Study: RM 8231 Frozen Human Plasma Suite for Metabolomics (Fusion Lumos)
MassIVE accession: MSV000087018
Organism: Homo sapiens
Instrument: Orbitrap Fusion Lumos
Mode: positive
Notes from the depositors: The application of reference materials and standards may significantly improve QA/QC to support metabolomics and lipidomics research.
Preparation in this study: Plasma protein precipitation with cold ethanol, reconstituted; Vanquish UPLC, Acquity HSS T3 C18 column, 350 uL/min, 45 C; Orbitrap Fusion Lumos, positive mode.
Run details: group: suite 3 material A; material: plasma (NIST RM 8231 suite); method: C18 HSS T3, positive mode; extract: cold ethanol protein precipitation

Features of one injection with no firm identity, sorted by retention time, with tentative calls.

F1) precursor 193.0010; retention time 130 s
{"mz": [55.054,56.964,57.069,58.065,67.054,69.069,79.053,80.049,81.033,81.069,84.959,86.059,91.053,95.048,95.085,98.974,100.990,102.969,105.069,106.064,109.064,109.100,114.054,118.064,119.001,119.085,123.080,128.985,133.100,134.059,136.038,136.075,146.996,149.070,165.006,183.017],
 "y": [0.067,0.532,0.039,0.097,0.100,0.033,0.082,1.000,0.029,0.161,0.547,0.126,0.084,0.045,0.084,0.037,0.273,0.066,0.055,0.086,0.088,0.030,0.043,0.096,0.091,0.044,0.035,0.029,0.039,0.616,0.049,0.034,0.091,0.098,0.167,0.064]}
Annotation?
Likely calcium adduct ion: CaC4H9O6+. (p = 0.77)

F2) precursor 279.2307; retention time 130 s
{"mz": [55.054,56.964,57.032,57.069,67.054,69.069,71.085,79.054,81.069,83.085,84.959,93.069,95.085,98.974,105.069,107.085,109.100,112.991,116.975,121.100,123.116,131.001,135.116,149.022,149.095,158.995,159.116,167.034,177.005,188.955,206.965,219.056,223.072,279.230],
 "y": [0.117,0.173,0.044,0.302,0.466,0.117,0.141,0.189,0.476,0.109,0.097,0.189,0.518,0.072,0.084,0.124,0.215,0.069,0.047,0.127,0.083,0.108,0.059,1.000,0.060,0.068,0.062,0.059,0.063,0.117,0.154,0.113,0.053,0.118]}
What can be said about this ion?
Ion formula C18H31O2+; adduct and structure open. (p = 1.00).
Peak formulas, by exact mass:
55.054 = C4H7+
57.032 = C3H5O+
57.069 = C4H9+
67.054 = C5H7+
69.069 = C5H9+
71.085 = C5H11+
79.054 = C6H7+
81.069 = C6H9+
83.085 = C6H11+
93.069 = C7H9+
95.085 = C7H11+
105.069 = C8H9+
107.085 = C8H11+
109.100 = C8H13+
121.100 = C9H13+
123.116 = C9H15+
135.116 = C10H15+
149.095 = C10H13O+
279.230 = C18H31O2+ precursor

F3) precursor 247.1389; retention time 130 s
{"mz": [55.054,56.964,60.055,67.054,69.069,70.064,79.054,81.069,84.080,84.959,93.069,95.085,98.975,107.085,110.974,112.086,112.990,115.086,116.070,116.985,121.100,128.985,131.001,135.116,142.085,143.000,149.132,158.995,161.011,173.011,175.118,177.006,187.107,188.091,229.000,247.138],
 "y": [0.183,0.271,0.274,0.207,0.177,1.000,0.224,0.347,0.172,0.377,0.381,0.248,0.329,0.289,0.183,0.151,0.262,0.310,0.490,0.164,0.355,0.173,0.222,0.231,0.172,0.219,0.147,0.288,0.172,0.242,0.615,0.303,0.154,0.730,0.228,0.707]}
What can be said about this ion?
C9H19N4O4+; most likely C9H18N4O4 as [M+H]+. No structure assigned. Likely class: Carboxylic acids and derivatives. (p = 0.86).
Ranked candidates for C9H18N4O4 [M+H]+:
CC(O)C(=O)NC(CCCNC(=N)N)C(=O)O (in silico) (17%)
not listed (83%)
Peak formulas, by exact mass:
55.054 = C4H7+
67.054 = C5H7+
69.069 = C5H9+
70.064 = C4H8N+
79.054 = C6H7+
81.069 = C6H9+
84.080 = C5H10N+
93.069 = C7H9+
95.085 = C7H11+
112.086 = C5H10N3+
115.086 = C5H11N2O+
116.070 = C5H10NO2+
142.085 = C7H12NO2+
175.118 = C6H15N4O2+ (C3H4O2 lost)
187.107 = C8H15N2O3+ (CH4N2O lost)
188.091 = C8H14NO4+ (CH5N3 lost)
247.138 = C9H19N4O4+ precursor

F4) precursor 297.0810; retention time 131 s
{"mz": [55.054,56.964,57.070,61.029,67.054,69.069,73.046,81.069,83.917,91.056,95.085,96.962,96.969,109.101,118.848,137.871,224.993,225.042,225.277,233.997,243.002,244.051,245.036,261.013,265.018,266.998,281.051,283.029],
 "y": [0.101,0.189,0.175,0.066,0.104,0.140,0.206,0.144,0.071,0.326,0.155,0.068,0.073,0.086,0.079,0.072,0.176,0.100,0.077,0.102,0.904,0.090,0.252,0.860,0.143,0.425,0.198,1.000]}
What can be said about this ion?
Fragments with one fitting formula: 95.085 C7H11+, 81.069 C6H9+, 69.069 C5H9+, 67.054 C5H7+, 57.070 C4H9+, 55.054 C4H7+.

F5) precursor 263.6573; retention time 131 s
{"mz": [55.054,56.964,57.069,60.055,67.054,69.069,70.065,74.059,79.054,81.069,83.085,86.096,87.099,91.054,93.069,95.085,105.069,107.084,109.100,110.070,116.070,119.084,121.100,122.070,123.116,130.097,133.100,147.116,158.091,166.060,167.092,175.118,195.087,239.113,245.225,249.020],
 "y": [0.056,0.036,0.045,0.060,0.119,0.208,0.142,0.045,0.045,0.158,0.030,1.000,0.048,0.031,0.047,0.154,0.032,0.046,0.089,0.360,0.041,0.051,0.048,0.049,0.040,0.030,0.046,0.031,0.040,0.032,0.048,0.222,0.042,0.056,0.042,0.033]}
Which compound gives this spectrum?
Fragments with one fitting formula: 55.054 C4H7+.

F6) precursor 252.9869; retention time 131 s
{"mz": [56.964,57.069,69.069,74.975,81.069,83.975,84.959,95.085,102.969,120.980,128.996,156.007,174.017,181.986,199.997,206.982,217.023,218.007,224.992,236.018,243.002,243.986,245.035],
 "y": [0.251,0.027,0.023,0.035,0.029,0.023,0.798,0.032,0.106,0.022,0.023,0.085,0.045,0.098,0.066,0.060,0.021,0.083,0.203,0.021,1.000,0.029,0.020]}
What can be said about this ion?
Likely calcium adduct ion: CaC6H5N4O5+. (p = 0.62)

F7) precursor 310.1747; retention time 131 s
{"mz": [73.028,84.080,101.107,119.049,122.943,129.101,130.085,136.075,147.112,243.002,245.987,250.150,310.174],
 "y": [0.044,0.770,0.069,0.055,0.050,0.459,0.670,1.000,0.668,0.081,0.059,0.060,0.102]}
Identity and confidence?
[M+H]+ of C15H23N3O4; a weak lead is tyrosyllysine, NCCCCC(NC(=O)C(N)Cc1ccc(O)cc1)C(=O)O or something close to it. (p = 0.53).
Ranked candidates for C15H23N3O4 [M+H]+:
tyrosyllysine, NCCCCC(NC(=O)C(N)Cc1ccc(O)cc1)C(=O)O (41%)
not listed (59%)
Peak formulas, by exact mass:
73.028 = C3H5O2+
84.080 = C5H10N+
101.107 = C5H13N2+
119.049 = C8H7O+
129.101 = C6H13N2O+
130.085 = C6H12NO2+
136.075 = C8H10NO+
147.112 = C6H15N2O2+
310.174 = C15H24N3O4+ precursor

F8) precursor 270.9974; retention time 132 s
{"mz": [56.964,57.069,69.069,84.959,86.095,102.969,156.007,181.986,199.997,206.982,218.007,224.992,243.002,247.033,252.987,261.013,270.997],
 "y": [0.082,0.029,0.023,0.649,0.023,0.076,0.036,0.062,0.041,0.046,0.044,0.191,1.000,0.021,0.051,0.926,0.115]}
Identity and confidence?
Likely calcium adduct ion: CaC6H7N4O6+. (p = 0.55)

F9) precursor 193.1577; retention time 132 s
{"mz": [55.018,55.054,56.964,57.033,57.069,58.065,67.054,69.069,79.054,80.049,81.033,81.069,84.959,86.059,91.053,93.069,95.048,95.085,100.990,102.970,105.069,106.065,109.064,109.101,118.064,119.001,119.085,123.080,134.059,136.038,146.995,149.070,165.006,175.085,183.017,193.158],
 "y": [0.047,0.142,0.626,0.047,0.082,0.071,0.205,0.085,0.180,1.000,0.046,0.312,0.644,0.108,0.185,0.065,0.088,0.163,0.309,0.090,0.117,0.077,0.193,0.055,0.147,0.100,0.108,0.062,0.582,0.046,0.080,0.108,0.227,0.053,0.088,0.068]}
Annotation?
Ion formula C13H21O+; adduct and structure open. This scan alone may not settle the call. Much of the strong signal is not assigned to this ion.

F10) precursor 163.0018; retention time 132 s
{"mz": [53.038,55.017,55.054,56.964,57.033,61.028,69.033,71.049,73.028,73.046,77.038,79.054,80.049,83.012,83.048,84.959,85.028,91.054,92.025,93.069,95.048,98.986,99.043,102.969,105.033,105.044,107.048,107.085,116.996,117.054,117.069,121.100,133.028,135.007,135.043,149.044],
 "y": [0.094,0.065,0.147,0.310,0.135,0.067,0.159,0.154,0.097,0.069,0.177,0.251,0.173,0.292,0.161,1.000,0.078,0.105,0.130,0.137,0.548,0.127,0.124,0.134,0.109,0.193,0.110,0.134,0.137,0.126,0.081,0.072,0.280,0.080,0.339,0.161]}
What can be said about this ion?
Likely calcium adduct ion: CaC2H7N2O4+. (p = 0.62)

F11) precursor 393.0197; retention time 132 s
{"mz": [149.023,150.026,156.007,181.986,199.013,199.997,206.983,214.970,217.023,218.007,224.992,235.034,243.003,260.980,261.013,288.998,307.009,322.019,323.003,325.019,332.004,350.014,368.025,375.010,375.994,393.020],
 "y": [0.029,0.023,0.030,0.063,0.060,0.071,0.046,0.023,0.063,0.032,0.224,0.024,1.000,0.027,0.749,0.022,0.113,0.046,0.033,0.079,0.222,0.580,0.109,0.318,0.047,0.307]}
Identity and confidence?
Reads as metal adduct ion. (p = 0.58)

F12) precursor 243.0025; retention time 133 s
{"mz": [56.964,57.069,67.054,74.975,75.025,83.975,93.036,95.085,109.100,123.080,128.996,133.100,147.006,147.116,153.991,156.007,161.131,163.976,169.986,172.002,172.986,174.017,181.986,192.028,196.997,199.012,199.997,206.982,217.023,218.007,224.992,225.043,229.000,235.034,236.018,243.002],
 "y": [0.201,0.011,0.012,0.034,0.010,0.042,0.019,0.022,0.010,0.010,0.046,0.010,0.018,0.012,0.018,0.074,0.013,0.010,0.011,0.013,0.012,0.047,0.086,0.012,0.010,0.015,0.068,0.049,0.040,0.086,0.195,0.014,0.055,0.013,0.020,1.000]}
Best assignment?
Likely calcium adduct ion: CaC5H7N4O5+. (p = 0.58)

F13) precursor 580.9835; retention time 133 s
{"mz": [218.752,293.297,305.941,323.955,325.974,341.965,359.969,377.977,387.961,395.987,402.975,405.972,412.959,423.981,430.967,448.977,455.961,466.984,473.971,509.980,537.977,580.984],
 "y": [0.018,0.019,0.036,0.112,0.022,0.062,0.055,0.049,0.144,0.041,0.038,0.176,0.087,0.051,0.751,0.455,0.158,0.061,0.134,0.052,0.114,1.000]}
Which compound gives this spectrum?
Reads as inorganic or metal-containing ion. (p = 0.80)

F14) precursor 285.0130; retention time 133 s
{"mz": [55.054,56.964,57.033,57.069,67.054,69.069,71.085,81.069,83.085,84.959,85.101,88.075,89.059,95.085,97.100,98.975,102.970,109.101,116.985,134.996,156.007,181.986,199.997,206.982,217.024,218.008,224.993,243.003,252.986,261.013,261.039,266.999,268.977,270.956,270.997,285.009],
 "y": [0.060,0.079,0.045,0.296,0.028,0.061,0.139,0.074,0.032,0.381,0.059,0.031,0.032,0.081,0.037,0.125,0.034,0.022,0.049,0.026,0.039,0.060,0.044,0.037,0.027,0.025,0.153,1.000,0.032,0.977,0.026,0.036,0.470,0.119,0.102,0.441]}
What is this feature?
Losses from the precursor: C2H2O to 243.003, C2H4O2 to 224.993. Fragments with one fitting formula: 81.069 C6H9+, 71.085 C5H11+, 69.069 C5H9+, 57.069 C4H9+, 55.054 C4H7+.

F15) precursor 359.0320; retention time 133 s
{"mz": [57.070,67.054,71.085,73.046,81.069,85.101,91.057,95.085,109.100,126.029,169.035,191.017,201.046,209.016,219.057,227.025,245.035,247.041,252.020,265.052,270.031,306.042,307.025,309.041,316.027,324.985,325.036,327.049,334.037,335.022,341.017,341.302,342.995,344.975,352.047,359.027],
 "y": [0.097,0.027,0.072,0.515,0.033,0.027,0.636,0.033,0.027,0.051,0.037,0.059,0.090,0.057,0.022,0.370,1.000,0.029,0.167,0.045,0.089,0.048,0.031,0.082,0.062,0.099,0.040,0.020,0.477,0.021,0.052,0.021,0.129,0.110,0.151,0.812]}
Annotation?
Fragments with one fitting formula: 71.085 C5H11+, 57.070 C4H9+.

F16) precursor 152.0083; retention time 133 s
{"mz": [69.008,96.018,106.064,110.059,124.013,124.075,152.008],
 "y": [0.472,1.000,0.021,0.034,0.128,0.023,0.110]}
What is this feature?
C5H2N3O3+; most likely C5HN3O3 as [M+H]+. No structure assigned. (p = 0.78).
Peak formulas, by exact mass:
69.008 = C2HN2O+ (C3HNO2 lost)
96.018 = C3H2N3O+ (C2O2 lost)
124.013 = C4H2N3O2+ (CO lost)
152.008 = C5H2N3O3+ precursor
